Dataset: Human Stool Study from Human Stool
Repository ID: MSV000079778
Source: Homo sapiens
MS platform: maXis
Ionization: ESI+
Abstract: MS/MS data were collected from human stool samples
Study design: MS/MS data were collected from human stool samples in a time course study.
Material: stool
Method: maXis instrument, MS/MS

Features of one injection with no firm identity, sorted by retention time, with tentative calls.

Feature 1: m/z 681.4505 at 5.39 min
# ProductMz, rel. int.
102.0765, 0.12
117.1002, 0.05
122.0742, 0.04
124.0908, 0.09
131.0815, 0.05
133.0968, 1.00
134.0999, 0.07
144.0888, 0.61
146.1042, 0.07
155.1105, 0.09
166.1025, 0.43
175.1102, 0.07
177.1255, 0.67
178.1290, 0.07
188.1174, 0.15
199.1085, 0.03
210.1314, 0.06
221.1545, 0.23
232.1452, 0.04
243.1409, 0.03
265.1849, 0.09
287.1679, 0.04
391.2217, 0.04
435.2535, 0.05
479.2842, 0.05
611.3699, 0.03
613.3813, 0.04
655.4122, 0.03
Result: Small ions: 133.0968 C5H13N2O2+, 131.0815 C5H11N2O2+.

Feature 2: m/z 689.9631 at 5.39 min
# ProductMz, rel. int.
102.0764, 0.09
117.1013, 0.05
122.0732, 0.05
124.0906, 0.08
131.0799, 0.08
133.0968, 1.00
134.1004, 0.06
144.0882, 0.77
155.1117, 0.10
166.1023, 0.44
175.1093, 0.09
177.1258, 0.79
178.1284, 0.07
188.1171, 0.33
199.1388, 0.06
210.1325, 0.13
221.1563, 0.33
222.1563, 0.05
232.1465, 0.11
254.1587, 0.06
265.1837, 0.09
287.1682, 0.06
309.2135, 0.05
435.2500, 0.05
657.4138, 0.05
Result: Small ions: 133.0968 C5H13N2O2+, 117.1013 C5H13N2O+.

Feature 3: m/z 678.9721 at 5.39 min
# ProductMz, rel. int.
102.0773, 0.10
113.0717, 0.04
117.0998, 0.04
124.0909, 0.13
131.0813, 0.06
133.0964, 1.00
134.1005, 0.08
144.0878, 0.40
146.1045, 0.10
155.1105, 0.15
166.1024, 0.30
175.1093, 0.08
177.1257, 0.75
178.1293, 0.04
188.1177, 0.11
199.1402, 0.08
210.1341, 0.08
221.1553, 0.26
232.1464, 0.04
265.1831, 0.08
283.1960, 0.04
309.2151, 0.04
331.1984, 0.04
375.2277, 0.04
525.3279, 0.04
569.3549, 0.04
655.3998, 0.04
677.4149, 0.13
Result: Small ions: 133.0964 C5H13N2O2+, 131.0813 C5H11N2O2+.

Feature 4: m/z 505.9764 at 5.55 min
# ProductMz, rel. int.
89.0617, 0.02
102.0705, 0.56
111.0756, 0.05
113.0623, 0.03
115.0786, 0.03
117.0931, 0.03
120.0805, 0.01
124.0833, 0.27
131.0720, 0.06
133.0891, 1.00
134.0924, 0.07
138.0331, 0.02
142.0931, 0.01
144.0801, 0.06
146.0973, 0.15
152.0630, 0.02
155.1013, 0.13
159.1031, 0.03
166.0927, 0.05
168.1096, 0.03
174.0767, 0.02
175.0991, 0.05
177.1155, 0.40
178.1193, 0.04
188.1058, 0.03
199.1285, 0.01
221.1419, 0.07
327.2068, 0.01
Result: Small ions: 146.0973 C10H12N+, 144.0801 C10H10N+.

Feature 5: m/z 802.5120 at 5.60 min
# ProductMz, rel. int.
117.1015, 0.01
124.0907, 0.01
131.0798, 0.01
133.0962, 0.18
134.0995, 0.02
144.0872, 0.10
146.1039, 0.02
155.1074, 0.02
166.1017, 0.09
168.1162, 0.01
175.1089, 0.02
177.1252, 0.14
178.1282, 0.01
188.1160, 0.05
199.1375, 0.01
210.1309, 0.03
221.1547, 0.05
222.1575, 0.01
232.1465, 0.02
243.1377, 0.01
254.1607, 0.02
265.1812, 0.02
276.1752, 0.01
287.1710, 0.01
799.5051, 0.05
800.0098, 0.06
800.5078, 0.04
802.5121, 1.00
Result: Small ions: 155.1074 C9H15O2+, 133.0962 C5H13N2O2+, 117.1015 C5H13N2O+.

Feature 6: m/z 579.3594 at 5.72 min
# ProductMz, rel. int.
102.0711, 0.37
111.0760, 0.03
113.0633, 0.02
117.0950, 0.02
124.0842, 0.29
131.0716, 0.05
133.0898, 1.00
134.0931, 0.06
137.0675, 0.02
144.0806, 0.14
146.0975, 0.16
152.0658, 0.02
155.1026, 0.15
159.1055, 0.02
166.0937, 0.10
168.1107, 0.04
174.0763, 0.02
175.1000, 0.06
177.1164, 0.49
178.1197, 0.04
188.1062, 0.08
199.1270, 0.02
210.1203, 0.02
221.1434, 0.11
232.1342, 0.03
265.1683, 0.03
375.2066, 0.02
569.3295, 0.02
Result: Small ions: 146.0975 C10H12N+, 144.0806 C10H10N+.

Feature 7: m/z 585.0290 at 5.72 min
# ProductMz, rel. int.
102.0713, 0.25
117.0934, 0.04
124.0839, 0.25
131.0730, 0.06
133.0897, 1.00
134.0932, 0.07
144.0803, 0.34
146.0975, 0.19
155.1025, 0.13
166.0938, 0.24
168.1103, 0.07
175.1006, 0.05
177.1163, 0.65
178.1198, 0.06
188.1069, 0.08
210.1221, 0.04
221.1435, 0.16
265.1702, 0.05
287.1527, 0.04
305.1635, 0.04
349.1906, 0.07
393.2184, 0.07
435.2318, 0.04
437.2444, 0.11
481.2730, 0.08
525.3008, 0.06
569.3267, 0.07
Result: Small ions: 146.0975 C10H12N+, 144.0803 C10H10N+.

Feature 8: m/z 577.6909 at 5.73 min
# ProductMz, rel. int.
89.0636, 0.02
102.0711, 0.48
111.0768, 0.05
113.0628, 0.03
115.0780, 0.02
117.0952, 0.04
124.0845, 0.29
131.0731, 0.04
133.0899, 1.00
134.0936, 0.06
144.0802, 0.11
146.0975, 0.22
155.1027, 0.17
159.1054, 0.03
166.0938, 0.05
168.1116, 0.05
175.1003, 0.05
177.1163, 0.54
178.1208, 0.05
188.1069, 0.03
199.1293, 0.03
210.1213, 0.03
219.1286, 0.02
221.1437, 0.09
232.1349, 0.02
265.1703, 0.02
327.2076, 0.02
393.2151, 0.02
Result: Small ions: 146.0975 C10H12N+, 144.0802 C10H10N+.

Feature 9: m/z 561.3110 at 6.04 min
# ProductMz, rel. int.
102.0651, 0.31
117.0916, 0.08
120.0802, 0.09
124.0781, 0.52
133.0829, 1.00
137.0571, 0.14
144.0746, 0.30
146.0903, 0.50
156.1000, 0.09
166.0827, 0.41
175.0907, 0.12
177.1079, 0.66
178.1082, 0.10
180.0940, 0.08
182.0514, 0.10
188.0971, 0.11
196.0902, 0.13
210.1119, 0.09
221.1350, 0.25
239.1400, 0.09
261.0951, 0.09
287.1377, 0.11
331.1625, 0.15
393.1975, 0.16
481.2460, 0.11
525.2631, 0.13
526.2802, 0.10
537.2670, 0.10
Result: Small ions: 120.0802 C8H10N+, 117.0916 C6H13O2+.

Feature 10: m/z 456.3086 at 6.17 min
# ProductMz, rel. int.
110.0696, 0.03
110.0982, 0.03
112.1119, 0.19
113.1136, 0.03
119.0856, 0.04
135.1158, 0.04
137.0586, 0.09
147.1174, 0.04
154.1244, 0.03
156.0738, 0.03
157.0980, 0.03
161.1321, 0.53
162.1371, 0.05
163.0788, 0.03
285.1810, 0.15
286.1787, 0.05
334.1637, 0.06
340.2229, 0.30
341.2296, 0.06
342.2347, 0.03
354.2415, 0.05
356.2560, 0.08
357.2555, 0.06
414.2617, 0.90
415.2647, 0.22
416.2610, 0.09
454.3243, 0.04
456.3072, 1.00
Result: Mass differences fit C3H6 to 414.2617. Small ions: 161.1321 C12H17+, 112.1119 C7H14N+.

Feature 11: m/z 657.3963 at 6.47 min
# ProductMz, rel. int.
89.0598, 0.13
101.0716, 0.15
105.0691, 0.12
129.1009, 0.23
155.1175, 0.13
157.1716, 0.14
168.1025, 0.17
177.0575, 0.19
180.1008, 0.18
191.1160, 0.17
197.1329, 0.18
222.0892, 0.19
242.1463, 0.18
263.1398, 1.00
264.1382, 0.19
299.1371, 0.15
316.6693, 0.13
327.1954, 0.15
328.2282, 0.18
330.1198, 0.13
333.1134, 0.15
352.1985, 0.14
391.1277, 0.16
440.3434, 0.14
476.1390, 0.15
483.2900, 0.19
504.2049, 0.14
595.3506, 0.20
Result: Small ions: 105.0691 C8H9+, 101.0716 C4H9N2O+, 89.0598 C4H9O2+.

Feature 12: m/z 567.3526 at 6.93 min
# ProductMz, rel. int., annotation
102.0674, 0.10, 
108.0833, 0.11, 
120.0826, 0.07, 
133.0855, 0.13, 
147.1178, 0.07, C11H15+
168.1017, 0.11, C9H14NO2+
174.0723, 0.08, 
180.1019, 1.00, C10H14NO2+
181.1073, 0.11, 
212.1302, 0.07, 
214.1035, 0.07, 
223.1050, 0.07, C6H15N4O5+
229.0495, 0.08, 
298.1643, 0.07, C15H24NO5+
299.1241, 0.10, 
305.1855, 0.08, C17H25N2O3+
305.2526, 0.07, 
341.2410, 0.07, 
368.1108, 0.08, 
370.2114, 0.07, C21H28N3O3+ (C11H19NO2 lost)
377.0659, 0.07, 
392.1712, 0.07, 
422.2500, 0.11, C30H32NO+ (C2H15N3O4 lost)
440.2505, 0.08, 
442.2620, 0.09, 
447.1509, 0.11, 
527.3178, 0.07, 
565.4120, 0.10, 
Result: Tentative composition C32H47N4O5+. (p = 0.58).
Possible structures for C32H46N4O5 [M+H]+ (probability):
COC(=O)C(Cc1ccccc1)NC(=O)C(CC(C)C)NC(=O)C(Cc1ccccc1)NC(=O)CCCCCCN (0.39)
other (0.61)

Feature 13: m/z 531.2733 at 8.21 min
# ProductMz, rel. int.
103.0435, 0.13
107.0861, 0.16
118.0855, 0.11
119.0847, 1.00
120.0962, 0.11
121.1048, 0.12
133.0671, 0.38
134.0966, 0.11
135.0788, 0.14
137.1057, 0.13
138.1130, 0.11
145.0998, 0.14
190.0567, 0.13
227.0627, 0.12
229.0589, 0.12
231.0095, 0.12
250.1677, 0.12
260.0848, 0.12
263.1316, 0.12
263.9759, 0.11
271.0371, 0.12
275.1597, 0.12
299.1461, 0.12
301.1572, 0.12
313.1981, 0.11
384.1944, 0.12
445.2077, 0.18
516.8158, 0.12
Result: Small ions: 134.0966 C9H12N+, 118.0855 C5H12NO2+, 107.0861 C8H11+.

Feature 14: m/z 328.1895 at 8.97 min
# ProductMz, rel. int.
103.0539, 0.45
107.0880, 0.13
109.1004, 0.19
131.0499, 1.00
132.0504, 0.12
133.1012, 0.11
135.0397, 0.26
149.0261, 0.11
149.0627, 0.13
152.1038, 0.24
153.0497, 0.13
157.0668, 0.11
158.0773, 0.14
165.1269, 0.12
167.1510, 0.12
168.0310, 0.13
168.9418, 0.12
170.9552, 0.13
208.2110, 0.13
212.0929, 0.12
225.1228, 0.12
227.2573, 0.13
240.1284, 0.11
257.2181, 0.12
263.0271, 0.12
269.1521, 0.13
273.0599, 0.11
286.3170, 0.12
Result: Tentative composition C20H26NO3+. Some main peaks are unassigned, so the spectrum may be mixed.

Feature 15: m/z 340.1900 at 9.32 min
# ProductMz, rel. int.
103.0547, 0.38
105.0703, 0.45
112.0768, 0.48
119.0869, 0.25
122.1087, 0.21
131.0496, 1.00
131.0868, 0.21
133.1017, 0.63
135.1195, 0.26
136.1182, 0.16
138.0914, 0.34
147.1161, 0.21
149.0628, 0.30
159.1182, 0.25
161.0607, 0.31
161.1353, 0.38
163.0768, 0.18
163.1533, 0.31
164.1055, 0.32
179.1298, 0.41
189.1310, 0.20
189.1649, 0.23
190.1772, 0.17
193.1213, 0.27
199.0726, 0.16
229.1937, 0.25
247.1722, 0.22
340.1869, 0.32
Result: Tentative composition C21H26NO3+.
